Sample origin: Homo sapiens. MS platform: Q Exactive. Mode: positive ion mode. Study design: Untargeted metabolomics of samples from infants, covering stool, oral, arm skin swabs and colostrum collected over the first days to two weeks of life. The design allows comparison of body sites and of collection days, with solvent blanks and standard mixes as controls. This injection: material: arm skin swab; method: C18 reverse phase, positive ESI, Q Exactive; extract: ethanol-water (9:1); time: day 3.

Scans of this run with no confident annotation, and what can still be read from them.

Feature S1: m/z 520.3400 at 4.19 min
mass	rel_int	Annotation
227.1277	999	C12H19O4+
245.1383	989
125.0961	984	C8H13O+
89.0598	892
189.1120	838	C9H17O4+
71.0859	728	C5H11+
97.1012	585	C7H13+
99.0805	506	C6H11O+
315.2168	459
133.0859	458
Assignment: Best ion formula, uncertain: C26H51NO7P+. This scan alone may not settle the call.

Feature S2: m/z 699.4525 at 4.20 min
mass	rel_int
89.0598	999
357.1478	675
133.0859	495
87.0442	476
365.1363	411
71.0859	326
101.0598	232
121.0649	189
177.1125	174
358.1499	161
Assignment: Tentative formulas, best first: C34H67O14+ 0.13. Fragments with one fitting formula: 89.0598 C4H9O2+, 87.0442 C4H7O2+, 71.0859 C5H11+. Commonly read as 89.0598 (polyethylene glycol unit), though other structures fit.

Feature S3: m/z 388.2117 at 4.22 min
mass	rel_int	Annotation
163.0754	999	C10H11O2+
81.0700	391	C6H9+
95.0856	365	C7H11+
106.0499	353
353.2695	292
105.0334	241	C7H5O+
71.0859	230	C5H11+
109.1012	216	C8H13+
107.0857	210	C8H11+
67.0546	206	C5H7+
Assignment: Composition C22H30NO5+; not identified further. This scan alone may not settle the call.

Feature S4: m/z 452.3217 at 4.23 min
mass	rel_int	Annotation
89.0598	999	C4H9O2+
163.1329	964	C8H19O3+
155.0703	917	C8H11O3+
145.1223	719	C8H17O2+
317.1956	428
217.1073	332	C10H17O5+
255.1589	218
107.0703	209	C4H11O3+
157.0860	165	C8H13O3+
111.0440	146	C6H7O2+
Assignment: [M+NH4]+ of C22H42O8, probably Bis[2-(2-butoxyethoxy)ethyl] hexandioate, CCCCOCCOCCOC(=O)CCCCC(=O)OCCOCCOCCCC.
Candidates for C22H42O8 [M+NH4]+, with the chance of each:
- 0.71 Bis[2-(2-butoxyethoxy)ethyl] hexandioate, CCCCOCCOCCOC(=O)CCCCC(=O)OCCOCCOCCCC
- 0.03 bis[2-(2-butoxyethoxy)ethyl] 2-propylpropanedioate, CCCCOCCOCCOC(=O)C(CCC)C(=O)OCCOCCOCCCC
- 0.26 something else

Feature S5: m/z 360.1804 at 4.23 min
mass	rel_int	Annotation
163.0753	999	C10H11O2+
105.0335	349	C7H5O+
164.0787	111
106.0368	26
Assignment: Tentatively Di(propylene glycol) dibenzoate, CC(COCC(C)OC(=O)c1ccccc1)OC(=O)c1ccccc1 (C20H22O5, [M+NH4]+). Class: Benzene and substituted derivatives.
Candidates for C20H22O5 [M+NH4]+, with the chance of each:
- 0.63 Di(propylene glycol) dibenzoate, CC(COCC(C)OC(=O)c1ccccc1)OC(=O)c1ccccc1
- 0.14 2-(2-benzoyloxypropoxy)propyl benzoate, CC(COC(=O)c1ccccc1)OCC(C)OC(=O)c1ccccc1
- 0.06 2-(1-benzoyloxypropan-2-yloxy)propyl benzoate, CC(COC(=O)c1ccccc1)OC(C)COC(=O)c1ccccc1
- 0.04 3-(3-benzoyloxypropoxy)propyl benzoate, O=C(OCCCOCCCOC(=O)c1ccccc1)c1ccccc1
- 0.13 something else

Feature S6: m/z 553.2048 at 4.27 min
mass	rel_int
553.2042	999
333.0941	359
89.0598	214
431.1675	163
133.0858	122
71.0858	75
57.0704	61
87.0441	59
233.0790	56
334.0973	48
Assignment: Fragments with one fitting formula: 89.0598 C4H9O2+, 87.0441 C4H7O2+, 71.0858 C5H11+, 57.0704 C4H9+. Commonly read as 89.0598 (polyethylene glycol unit), though other structures fit.

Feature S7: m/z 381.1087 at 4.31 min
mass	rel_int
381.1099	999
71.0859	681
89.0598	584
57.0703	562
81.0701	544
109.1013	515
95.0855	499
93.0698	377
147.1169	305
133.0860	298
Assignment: Tentative formulas, best first: C20H17N2O6+ 0.16; C18H22O7P+ 0.12. Fragments with one fitting formula: 147.1169 C11H15+, 109.1013 C8H13+, 95.0855 C7H11+, 93.0698 C7H9+, 89.0598 C4H9O2+, 81.0701 C6H9+, 71.0859 C5H11+, 57.0703 C4H9+. Commonly read as 89.0598 (polyethylene glycol unit), though other structures fit.

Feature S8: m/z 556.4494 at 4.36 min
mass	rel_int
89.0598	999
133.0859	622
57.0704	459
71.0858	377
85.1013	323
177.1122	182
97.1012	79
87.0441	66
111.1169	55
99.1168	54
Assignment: Fragments with one fitting formula: 111.1169 C8H15+, 99.1168 C7H15+, 97.1012 C7H13+, 89.0598 C4H9O2+, 87.0441 C4H7O2+, 85.1013 C6H13+, 71.0858 C5H11+, 57.0704 C4H9+. Commonly read as 89.0598 (polyethylene glycol unit), though other structures fit.
